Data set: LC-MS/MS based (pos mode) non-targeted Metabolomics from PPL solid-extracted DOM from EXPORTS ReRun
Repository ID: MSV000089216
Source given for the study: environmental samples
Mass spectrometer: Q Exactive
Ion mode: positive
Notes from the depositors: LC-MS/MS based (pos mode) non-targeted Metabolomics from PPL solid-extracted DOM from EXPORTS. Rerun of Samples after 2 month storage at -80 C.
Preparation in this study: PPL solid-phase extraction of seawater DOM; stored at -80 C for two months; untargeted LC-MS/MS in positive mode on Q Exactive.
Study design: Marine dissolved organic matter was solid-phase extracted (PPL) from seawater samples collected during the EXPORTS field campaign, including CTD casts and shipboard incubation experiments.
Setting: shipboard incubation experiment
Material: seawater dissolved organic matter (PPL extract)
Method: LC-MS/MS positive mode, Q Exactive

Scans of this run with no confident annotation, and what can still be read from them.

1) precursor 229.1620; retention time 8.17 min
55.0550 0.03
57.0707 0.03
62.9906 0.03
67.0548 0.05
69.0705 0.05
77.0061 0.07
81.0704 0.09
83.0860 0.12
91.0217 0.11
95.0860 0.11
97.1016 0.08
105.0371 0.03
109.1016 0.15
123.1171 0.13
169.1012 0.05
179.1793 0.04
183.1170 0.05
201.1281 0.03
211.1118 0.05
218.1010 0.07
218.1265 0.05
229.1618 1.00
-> Tentative composition C13H25OS+.
Peaks: 55.0550: C4H7+ loss of C9H18OS | 57.0707: C4H9+ loss of C9H16OS | 62.9906: CH3OS+ loss of C12H22 | 67.0548: C5H7+ loss of C8H18OS | 69.0705: C5H9+ loss of C8H16OS | 77.0061: C2H5OS+ loss of C11H20 | 81.0704: C6H9+ loss of C7H16OS | 83.0860: C6H11+ loss of C7H14OS | 91.0217: C3H7OS+ loss of C10H18 | 95.0860: C7H11+ loss of C6H14OS | 97.1016: C7H13+ loss of C6H12OS | 105.0371: C4H9OS+ loss of C9H16 | 109.1016: C8H13+ loss of C5H12OS | 123.1171: C9H15+ loss of C4H10OS | 179.1793: C13H23+ loss of H2OS | 229.1618: C13H25OS+ precursor

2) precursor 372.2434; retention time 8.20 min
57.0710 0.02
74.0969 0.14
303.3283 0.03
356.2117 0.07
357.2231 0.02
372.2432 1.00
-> Tentatively Gentian violet cation, CN(C)c1ccc(C(=C2C=CC(=[N+](C)C)C=C2)c2ccc(N(C)C)cc2)cc1 or a related isomer (C25H30N3, [M]+).
Possible structures for C25H30N3 [M]+ (probability): Gentian violet cation, CN(C)c1ccc(C(=C2C=CC(=[N+](C)C)C=C2)c2ccc(N(C)C)cc2)cc1 (41%) | something else (59%)
Peaks: 57.0710: C4H9+ | 74.0969: C4H12N+ | 372.2432: C25H30N3+ precursor

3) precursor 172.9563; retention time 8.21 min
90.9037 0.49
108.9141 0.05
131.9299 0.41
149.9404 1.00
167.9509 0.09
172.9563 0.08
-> Reads as inorganic or metal-containing ion.

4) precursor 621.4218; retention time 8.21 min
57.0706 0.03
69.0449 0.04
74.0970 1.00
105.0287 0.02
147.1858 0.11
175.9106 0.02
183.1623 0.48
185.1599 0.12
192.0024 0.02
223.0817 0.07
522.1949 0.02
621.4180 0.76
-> Small ions: 74.0970 C4H12N+. Ranked ion formulas (unconfirmed): C33H57N4O7+, score 0.10. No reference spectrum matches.

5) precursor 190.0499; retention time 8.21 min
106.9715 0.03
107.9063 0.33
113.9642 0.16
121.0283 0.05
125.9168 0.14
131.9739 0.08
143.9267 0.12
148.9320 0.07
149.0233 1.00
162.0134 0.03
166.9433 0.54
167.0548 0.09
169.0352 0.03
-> Tentative composition C10H8NO3+. Much of the strong signal is not assigned to this ion.

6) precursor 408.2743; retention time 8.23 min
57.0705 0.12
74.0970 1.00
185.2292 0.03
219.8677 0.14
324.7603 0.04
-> Tentative composition C23H38NO5+.
Peaks: 57.0705: C4H9+ | 74.0970: C4H12N+

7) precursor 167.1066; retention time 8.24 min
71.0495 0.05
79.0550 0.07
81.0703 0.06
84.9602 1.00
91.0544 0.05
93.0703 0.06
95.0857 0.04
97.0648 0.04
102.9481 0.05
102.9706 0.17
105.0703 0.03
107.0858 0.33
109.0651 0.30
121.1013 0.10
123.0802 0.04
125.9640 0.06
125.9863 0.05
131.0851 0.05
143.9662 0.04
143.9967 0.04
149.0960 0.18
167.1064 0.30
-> Likely formula C10H14O2 ([M+H]+, ion C10H15O2+). Much of the strong signal is not assigned to this ion.

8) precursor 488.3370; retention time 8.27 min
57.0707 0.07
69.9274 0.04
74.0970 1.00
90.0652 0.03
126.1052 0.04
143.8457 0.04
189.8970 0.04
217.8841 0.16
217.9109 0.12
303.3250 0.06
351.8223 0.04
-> Small ions: 74.0970 C4H12N+. Ranked ion formulas (unconfirmed): C29H46NO5+, score 0.11. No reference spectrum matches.
